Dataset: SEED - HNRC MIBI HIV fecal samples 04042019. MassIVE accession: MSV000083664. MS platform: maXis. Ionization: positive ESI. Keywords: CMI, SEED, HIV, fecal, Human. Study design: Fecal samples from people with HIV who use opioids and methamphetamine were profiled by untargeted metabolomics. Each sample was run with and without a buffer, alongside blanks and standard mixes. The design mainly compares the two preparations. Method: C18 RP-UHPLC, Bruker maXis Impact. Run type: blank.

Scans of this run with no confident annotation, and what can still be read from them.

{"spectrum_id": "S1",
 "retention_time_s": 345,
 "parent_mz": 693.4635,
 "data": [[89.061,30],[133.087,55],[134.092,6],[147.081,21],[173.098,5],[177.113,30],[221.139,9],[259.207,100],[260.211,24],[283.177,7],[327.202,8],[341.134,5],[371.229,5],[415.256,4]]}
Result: Small ions: 89.061 C4H9O2+.

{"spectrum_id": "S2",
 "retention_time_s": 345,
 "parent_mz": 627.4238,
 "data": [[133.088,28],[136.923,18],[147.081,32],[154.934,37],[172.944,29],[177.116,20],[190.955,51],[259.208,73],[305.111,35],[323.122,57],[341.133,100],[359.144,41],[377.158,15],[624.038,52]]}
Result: No annotation.

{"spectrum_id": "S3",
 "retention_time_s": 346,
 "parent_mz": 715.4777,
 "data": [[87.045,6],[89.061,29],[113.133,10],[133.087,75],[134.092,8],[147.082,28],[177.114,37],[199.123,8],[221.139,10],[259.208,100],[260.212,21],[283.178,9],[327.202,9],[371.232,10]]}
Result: Small ions: 113.133 C8H17+, 89.061 C4H9O2+, 87.045 C4H7O2+.

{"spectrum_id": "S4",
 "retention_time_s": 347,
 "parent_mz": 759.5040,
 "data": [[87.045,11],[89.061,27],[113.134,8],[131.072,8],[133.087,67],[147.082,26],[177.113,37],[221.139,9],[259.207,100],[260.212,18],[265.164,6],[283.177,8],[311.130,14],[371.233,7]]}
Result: Small ions: 89.061 C4H9O2+, 87.045 C4H7O2+.

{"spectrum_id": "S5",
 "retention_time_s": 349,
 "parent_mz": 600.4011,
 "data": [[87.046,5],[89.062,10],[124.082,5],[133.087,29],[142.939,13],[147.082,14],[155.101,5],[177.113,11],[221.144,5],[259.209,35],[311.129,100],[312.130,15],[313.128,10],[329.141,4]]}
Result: Tentative composition C34H54N3O6+. Estimated probability 0.51.
Peak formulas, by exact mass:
311.129 C19H19O4+

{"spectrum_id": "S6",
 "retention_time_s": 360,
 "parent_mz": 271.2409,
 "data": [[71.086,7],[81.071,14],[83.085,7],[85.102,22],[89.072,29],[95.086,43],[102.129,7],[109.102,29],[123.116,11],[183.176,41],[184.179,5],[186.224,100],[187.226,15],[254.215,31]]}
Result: Tentative composition C20H31+. May be an in-source fragment.

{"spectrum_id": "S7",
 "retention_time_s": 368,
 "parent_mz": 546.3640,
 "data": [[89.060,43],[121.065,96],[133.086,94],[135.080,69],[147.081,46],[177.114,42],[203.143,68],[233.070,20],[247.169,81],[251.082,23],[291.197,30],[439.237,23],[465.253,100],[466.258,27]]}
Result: Ion C28H52NO9+, likely [M+NH4]+ of C28H48O9; structure open. Estimated probability 0.80.
Peak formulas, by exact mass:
291.197 C18H27O3+
247.169 C16H23O2+
203.143 C14H19O+
135.080 C9H11O+
121.065 C8H9O+
89.060 C4H9O2+

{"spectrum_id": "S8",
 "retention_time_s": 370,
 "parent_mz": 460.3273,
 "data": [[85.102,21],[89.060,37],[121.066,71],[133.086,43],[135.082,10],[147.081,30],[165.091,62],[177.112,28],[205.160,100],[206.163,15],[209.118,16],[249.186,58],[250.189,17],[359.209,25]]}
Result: Small ions: 121.066 C8H9O+, 89.060 C4H9O2+, 85.102 C6H13+.

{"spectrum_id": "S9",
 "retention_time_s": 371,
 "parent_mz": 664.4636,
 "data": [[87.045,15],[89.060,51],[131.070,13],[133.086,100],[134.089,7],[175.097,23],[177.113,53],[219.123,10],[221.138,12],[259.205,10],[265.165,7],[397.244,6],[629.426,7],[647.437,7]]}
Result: Tentative composition C34H66NO11+. Estimated probability 0.69.
Chance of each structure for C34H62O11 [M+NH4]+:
0.35 Oxtoxynol-10, CC(C)(C)CC(C)(C)c1ccc(OCCOCCOCCOCCOCCOCCOCCOCCOCCOCCO)cc1
0.08 CCCCCCCCc1ccc(OCCOCCOCCOCCOCCOCCOCCOCCOCCOCCO)cc1
0.06 CCCCCCCCc1ccccc1OCCOCCOCCOCCOCCOCCOCCOCCOCCOCCO
0.06 CC(C)(C)c1ccc(OCCOCCOCCOCCOCCOCCOCCOCCOCCOCCO)c(C(C)(C)C)c1
0.05 CCCCCC(C)(C)c1ccc(OCCOCCOCCOCCOCCOCCOCCOCCOCCOCCO)cc1
0.40 other
Peak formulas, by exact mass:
647.437 C34H63O11+ (NH3 lost)
629.426 C34H61O10+ (H2O + NH3 lost)
397.244 C18H37O9+
265.165 C12H25O6+
259.205 C18H27O+
219.123 C10H19O5+
89.060 C4H9O2+
87.045 C4H7O2+

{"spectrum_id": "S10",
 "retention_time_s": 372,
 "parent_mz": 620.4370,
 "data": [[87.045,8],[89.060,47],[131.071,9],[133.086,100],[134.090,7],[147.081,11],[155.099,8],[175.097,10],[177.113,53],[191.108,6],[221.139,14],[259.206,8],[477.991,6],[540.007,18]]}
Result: Tentative composition C32H62NO10+. Estimated probability 0.62.
Chance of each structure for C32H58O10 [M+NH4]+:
0.10 CCCCCCCCc1ccc(OCCOCCOCCOCCOCCOCCOCCOCCOCCO)cc1
0.05 Igepal CA, CC(C)(C)CC(C)(C)c1ccc(OCCOCCOCCOCCOCCOCCOCCOCCOCCO)cc1
0.85 other
Peak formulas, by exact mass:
259.206 C18H27O+
191.108 C12H15O2+
89.060 C4H9O2+
87.045 C4H7O2+

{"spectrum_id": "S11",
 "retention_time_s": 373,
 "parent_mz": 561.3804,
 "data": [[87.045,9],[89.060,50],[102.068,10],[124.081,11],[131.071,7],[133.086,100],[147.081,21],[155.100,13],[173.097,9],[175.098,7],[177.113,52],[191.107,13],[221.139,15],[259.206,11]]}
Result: Small ions: 89.060 C4H9O2+, 87.045 C4H7O2+.

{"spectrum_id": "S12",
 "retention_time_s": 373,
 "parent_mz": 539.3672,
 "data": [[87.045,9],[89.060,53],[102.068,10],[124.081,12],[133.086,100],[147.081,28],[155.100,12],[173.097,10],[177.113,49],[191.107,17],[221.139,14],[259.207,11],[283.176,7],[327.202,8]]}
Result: Small ions: 89.060 C4H9O2+, 87.045 C4H7O2+.

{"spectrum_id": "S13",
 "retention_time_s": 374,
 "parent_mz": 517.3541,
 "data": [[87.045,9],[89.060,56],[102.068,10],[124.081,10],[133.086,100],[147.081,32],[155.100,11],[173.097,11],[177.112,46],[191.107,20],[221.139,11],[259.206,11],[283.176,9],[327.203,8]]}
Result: Small ions: 89.060 C4H9O2+, 87.045 C4H7O2+.

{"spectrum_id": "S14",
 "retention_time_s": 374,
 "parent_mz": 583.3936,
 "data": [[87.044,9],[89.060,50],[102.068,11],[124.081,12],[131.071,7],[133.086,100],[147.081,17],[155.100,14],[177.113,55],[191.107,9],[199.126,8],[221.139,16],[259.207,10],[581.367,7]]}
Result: Small ions: 89.060 C4H9O2+, 87.044 C4H7O2+.

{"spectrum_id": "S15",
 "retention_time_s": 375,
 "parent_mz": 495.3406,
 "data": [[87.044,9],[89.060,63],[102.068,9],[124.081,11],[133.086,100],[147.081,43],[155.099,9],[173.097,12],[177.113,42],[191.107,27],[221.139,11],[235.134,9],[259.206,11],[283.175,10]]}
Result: Small ions: 89.060 C4H9O2+, 87.044 C4H7O2+.

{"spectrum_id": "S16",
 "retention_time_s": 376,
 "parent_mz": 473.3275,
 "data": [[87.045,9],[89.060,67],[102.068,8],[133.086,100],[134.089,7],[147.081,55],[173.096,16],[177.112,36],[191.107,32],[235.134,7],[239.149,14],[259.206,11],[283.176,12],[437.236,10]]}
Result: Small ions: 89.060 C4H9O2+, 87.045 C4H7O2+.

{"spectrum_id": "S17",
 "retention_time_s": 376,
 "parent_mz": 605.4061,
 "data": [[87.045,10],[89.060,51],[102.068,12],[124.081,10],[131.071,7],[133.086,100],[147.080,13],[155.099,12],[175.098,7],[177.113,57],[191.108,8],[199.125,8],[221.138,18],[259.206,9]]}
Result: Small ions: 89.060 C4H9O2+, 87.045 C4H7O2+.

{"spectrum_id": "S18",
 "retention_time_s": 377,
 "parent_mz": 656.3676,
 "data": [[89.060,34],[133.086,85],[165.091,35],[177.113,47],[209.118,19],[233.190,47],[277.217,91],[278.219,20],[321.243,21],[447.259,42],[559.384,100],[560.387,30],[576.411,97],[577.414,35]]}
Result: Tentative composition C30H58NO12S+. Estimated probability 0.88.
Peak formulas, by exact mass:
576.411 C30H58NO9+ (SO3 lost)
559.384 C30H55O9+ (H3NO3S lost)
447.259 C22H39O9+
321.243 C20H33O3+
277.217 C18H29O2+
233.190 C16H25O+
209.118 C12H17O3+
89.060 C4H9O2+

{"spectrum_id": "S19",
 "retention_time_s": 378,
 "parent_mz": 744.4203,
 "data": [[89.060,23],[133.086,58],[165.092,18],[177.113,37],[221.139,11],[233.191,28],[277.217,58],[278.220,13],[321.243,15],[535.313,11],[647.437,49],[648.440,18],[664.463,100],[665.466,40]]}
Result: Tentative composition C34H66NO14S+. Estimated probability 0.51.
Peak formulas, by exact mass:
664.463 C34H66NO11+ (SO3 lost)
647.437 C34H63O11+ (H3NO3S lost)
535.313 C26H47O11+
321.243 C20H33O3+
277.217 C18H29O2+
233.191 C16H25O+
89.060 C4H9O2+

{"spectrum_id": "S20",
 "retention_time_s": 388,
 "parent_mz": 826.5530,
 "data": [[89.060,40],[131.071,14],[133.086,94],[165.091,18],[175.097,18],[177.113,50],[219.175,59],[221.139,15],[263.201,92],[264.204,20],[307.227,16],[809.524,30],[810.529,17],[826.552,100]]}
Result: Ion C41H80NO15+, likely [M+NH4]+ of C41H76O15; structure open. Estimated probability 0.90.
Peak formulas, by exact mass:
826.552 precursor
809.524 C41H77O15+ (NH3 lost)
307.227 C19H31O3+
263.201 C17H27O2+
219.175 C15H23O+
89.060 C4H9O2+

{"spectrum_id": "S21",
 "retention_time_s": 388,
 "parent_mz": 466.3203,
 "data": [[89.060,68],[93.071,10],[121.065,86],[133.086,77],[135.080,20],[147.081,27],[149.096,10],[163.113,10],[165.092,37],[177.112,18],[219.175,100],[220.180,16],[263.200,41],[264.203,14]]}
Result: Small ions: 121.065 C8H9O+, 89.060 C4H9O2+.

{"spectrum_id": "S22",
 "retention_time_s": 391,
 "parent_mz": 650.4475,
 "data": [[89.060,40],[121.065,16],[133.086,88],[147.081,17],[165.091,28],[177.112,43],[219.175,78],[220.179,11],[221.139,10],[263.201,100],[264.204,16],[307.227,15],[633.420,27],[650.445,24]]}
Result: Tentatively CCCCCCCCOc1ccc(COCCOCCOCCOCCOCCOCCOCCOCCOCCO)cc1 or a related isomer (C33H60O11, [M+NH4]+). Likely class: Benzene and substituted derivatives. Estimated probability 0.51.
Peak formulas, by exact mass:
650.445 precursor
633.420 C33H61O11+ (NH3 lost)
307.227 C19H31O3+
263.201 C17H27O2+
219.175 C15H23O+
121.065 C8H9O+
89.060 C4H9O2+

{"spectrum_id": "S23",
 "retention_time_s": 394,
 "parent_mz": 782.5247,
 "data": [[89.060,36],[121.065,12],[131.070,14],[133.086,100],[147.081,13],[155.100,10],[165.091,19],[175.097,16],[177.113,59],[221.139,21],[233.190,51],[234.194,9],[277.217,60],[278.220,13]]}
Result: Small ions: 89.060 C4H9O2+.

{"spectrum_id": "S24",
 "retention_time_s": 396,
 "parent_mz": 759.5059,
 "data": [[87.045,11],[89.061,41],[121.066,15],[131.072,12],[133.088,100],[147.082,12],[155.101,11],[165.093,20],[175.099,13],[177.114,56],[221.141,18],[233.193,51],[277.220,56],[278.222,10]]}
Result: Unassigned.

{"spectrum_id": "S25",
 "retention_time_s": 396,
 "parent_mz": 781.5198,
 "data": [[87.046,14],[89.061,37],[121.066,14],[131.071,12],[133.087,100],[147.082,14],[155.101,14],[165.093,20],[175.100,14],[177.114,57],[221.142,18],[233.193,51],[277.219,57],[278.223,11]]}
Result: Tentative composition C40H75O14+. What was isolated is the M+2 isotope of that ion.

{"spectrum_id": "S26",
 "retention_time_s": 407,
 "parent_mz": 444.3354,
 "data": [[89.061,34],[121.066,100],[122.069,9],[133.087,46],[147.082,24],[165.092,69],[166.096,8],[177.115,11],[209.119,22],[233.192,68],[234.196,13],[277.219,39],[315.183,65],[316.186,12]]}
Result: [M+NH4]+ of C24H42O6, probably CC(C)(C)CC(C)(C)c1ccc(OCCOCCOCCOCCOCCO)cc1. Likely class: Benzene and substituted derivatives. This scan alone may not settle the call. Estimated probability 0.70.
Chance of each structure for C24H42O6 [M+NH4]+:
0.70 CC(C)(C)CC(C)(C)c1ccc(OCCOCCOCCOCCOCCO)cc1
0.30 other
Peak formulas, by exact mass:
121.066 C8H9O+

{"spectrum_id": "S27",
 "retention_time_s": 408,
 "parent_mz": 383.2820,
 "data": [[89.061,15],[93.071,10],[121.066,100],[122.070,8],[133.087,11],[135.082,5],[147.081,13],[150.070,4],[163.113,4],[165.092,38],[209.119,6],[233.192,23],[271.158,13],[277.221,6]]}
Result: [M+H]+ of C22H38O5; best candidate, uncertain: Triton X-45(n=4), CC(C)(C)CC(C)(C)c1ccc(OCCOCCOCCOCCO)cc1. Estimated probability 0.69.
Chance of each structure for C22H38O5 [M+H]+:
0.69 Triton X-45(n=4), CC(C)(C)CC(C)(C)c1ccc(OCCOCCOCCOCCO)cc1
0.31 other
Peak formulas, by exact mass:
209.119 C12H17O3+ (C10H22O2 lost)
121.066 C8H9O+
93.071 C7H9+

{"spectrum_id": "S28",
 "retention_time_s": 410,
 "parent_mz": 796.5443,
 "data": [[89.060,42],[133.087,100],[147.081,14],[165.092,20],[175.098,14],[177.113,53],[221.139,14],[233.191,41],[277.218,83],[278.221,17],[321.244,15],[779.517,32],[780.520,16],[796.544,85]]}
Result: Tentatively Triton X-100.13, CC(C)(C)CC(C)(C)c1ccc(OCCOCCOCCOCCOCCOCCOCCOCCOCCOCCOCCOCCOCCO)cc1 or a related isomer (C40H74O14, [M+NH4]+). Likely class: Benzene and substituted derivatives. Estimated probability 0.52.
Chance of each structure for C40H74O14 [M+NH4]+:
0.33 Triton X-100.13, CC(C)(C)CC(C)(C)c1ccc(OCCOCCOCCOCCOCCOCCOCCOCCOCCOCCOCCOCCOCCO)cc1
0.11 CCCCCCCCc1ccc(OCCOCCOCCOCCOCCOCCOCCOCCOCCOCCOCCOCCOCCO)cc1
0.56 other
Peak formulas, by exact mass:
796.544 precursor
779.517 C40H75O14+ (NH3 lost)
321.244 C20H33O3+
277.218 C18H29O2+
233.191 C16H25O+
89.060 C4H9O2+

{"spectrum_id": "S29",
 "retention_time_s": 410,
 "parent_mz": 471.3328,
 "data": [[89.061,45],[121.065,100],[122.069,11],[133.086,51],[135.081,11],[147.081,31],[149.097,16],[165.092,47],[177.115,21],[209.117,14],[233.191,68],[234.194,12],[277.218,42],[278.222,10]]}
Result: [M+H]+ of C26H46O7; best candidate, uncertain: CC(C)(C)CC(C)(C)c1ccc(OCCOCCOCCOCCOCCOCCO)cc1. Likely class: Benzene and substituted derivatives. Estimated probability 0.64.
Chance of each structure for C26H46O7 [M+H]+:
0.64 CC(C)(C)CC(C)(C)c1ccc(OCCOCCOCCOCCOCCOCCO)cc1
0.36 other
Peak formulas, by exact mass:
277.218 C18H29O2+ (C8H18O5 lost)
233.191 C16H25O+
209.117 C12H17O3+
149.097 C10H13O+
135.081 C9H11O+
121.065 C8H9O+
